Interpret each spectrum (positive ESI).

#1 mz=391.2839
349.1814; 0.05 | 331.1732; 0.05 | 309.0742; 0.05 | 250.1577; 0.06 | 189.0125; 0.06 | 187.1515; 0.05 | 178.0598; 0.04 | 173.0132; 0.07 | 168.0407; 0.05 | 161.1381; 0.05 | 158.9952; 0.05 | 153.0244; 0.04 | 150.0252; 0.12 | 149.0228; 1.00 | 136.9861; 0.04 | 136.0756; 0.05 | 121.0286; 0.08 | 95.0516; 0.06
Ion C24H39O4+, likely [M+H]+ of C24H38O4; structure open. Likely class: Benzene and substituted derivatives. Estimated probability 0.90. RT 906 s.
Annotated peaks: 149.0228 C8H5O3+; 121.0286 C7H5O2+
Possible structures for C24H38O4 [M+H]+ (probability): 2-O-octan-3-yl 1-O-octyl benzene-1,2-dicarboxylate, CCCCCCCCOC(=O)c1ccccc1C(=O)OC(CC)CCCCC 8%; Dioctyl Phthalate, CCCCCCCCOC(=O)c1ccccc1C(=O)OCCCCCCCC 5%; 2-hexadecoxycarbonylbenzoic acid, CCCCCCCCCCCCCCCCOC(=O)c1ccccc1C(=O)O 4%; something else 83%

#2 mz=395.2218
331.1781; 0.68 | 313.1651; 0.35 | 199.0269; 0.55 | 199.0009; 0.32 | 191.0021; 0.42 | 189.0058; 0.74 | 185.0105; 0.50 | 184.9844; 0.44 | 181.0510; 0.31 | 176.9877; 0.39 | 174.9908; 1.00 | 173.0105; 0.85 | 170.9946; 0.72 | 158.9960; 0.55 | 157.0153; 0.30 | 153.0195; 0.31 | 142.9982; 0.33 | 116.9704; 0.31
Likely metal adduct ion. A better scan would help confirm this. Estimated probability 0.63. RT 910 s.

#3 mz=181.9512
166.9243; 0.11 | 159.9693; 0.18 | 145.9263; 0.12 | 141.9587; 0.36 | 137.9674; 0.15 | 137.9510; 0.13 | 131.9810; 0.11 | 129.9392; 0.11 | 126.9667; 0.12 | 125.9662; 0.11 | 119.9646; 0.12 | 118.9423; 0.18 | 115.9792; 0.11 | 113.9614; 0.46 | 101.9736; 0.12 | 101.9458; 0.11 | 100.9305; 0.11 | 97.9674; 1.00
Likely inorganic or metal-containing ion. A better scan would help confirm this. Estimated probability 0.78. RT 956 s.

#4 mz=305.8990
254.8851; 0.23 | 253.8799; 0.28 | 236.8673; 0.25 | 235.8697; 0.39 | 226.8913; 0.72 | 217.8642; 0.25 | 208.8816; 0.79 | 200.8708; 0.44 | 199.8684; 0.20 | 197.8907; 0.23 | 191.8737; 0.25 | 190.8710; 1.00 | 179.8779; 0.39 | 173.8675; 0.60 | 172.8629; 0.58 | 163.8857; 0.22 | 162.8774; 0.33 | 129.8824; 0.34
Likely inorganic or metal-containing ion. A better scan would help confirm this. Estimated probability 0.76. RT 964 s.

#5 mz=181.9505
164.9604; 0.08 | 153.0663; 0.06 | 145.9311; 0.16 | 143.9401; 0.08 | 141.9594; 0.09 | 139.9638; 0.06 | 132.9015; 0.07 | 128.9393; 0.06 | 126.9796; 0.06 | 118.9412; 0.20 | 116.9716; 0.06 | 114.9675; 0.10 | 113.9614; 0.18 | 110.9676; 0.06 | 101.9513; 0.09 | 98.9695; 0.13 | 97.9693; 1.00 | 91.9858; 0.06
Likely inorganic or metal-containing ion. A better scan would help confirm this. Estimated probability 0.78. RT 985 s.

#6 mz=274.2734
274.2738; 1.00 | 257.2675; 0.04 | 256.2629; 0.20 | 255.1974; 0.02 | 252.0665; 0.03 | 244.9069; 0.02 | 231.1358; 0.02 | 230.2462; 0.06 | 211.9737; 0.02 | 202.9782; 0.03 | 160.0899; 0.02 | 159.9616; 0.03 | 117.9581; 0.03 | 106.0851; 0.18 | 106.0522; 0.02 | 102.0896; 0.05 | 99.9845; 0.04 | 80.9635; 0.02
Ion formula probably C16H36NO2+. RT 1077 s.

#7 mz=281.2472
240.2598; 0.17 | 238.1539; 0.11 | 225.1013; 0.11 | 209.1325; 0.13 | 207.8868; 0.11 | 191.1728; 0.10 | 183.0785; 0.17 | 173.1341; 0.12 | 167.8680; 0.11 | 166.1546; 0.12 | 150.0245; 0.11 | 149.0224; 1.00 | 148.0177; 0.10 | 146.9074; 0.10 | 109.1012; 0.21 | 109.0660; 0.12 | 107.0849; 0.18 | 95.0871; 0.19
Ion formula probably C18H33O2+. Some main peaks are unassigned, so the spectrum may be mixed. RT 1126 s.

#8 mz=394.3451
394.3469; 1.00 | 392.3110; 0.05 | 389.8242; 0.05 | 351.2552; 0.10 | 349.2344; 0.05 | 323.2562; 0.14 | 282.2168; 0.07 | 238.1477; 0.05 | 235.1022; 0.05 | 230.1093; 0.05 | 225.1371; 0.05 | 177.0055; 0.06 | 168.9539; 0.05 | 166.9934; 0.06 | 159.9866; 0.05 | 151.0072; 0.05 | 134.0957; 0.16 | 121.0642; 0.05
Ion formula probably C28H44N+. A better scan would help confirm this. RT 1132 s.

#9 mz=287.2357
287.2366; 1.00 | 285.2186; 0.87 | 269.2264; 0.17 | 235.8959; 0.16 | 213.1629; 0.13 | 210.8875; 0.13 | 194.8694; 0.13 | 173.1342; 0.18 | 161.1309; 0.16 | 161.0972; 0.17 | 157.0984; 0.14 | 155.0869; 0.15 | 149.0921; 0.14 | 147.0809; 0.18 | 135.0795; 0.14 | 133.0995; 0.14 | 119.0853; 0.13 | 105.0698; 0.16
Ion formula C20H31O+; adduct and structure open. RT 1135 s.

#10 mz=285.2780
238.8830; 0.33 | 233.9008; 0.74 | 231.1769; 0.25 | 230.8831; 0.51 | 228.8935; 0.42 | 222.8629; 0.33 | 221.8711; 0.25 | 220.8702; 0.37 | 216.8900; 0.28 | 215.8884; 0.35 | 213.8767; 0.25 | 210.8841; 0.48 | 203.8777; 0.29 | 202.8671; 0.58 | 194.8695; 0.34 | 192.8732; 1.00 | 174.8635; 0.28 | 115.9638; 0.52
Likely inorganic or metal-containing ion. A better scan would help confirm this. Estimated probability 0.73. RT 1166 s.

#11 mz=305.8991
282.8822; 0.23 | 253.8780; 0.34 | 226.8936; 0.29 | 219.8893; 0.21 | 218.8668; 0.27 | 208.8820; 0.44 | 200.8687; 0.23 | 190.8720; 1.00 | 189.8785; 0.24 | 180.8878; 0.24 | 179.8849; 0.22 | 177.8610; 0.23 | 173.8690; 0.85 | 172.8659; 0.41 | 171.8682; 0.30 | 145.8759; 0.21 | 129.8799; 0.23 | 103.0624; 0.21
Likely inorganic or metal-containing ion. A better scan would help confirm this. Estimated probability 0.74. RT 1202 s.

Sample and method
Organism or sample type: Homo sapiens
Acquired on: maXis
Study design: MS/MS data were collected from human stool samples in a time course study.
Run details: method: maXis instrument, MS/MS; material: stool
Dataset: Human Stool Study from Human Stool
